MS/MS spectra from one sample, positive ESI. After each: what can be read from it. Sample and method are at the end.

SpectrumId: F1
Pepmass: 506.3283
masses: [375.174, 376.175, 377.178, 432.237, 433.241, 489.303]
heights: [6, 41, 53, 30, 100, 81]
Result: Best ion formula, uncertain: C29H47NO4P+. What was isolated is the M+2 isotope of that ion. Retention 347 s.

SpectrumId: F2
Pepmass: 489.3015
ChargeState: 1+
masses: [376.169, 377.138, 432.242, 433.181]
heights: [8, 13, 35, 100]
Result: Best ion formula, uncertain: C29H44O4P+. What was isolated is the M+2 isotope of that ion. Retention 349 s.

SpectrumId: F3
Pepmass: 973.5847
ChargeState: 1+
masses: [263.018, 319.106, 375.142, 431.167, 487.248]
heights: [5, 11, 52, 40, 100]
annotation: [null, "C10H25O7P2+", null, null, "C31H35O5+"]
Result: Best ion formula, uncertain: C58H87O8P2+. This scan alone may not settle the call. (p = 0.82). Retention 356 s.
Ranked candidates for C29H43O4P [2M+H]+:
30% CC(C)(C)c1cc2c(c(C(C)(C)C)c1)OP(=O)(O)Oc1c(cc(C(C)(C)C)cc1C(C)(C)C)C2
70% none of these

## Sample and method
Organism or sample type: Homo sapiens
MS platform: LTQ Velos ETD
Preparation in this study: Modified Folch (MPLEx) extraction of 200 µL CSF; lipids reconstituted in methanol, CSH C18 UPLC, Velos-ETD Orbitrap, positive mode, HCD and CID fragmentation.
This injection: method: lipidomics LC-MS/MS positive mode; clinical group: undiagnosed disease patient or family member; material: cerebrospinal fluid
Data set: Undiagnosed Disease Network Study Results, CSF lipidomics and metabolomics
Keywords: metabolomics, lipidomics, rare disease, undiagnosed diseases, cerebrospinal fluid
